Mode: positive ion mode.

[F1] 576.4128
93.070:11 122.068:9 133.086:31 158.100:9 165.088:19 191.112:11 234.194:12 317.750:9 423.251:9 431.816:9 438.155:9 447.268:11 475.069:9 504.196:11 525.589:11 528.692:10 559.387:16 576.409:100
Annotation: Precursor loses NH3 to 559.387. RT 477 s.

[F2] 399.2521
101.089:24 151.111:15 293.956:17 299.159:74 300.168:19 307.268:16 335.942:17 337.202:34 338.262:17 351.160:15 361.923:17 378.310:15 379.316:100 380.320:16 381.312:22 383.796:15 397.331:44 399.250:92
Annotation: Best ion formula, uncertain: C18H40O7P+. This scan alone may not settle the call. Some main peaks are unassigned, so the spectrum may be mixed. RT 479 s.

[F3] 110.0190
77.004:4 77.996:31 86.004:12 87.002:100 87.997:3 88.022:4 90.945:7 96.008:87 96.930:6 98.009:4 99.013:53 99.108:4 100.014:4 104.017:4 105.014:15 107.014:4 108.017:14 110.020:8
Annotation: Reads as magnesium adduct ion (MgC2H7O2Na+). (p = 0.81). RT 479 s.

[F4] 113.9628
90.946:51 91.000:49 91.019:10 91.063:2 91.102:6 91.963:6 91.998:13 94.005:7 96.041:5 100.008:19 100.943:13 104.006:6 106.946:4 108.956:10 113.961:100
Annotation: Reads as inorganic or metal-containing ion. This scan alone may not settle the call. (p = 0.64). RT 481 s.

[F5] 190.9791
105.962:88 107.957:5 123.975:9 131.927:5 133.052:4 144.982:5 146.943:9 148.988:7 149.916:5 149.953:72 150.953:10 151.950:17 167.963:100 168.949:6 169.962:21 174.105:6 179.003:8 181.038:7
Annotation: Reads as inorganic or metal-containing ion. (p = 0.80). RT 481 s.

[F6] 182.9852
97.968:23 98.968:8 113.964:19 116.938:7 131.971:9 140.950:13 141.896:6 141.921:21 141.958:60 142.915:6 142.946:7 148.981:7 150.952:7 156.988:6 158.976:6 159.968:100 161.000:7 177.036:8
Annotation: Reads as inorganic or metal-containing ion. (p = 0.80). RT 481 s.

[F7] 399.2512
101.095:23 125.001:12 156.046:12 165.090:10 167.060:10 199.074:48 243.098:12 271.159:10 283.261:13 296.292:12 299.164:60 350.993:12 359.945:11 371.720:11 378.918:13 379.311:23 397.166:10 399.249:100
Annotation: [M+H]+ of C18H39O7P; best candidate, uncertain: Tri(butoxyethyl)phosphate, CCCCOCCOP(=O)(OCCOCCCC)OCCOCCCC. RT 482 s.

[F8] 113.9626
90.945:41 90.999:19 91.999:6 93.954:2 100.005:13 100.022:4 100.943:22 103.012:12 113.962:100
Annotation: Reads as iron adduct ion (FeC2H4NO+). This scan alone may not settle the call. (p = 0.90). RT 483 s.

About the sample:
MS platform: maXis
Run type: blank
Title: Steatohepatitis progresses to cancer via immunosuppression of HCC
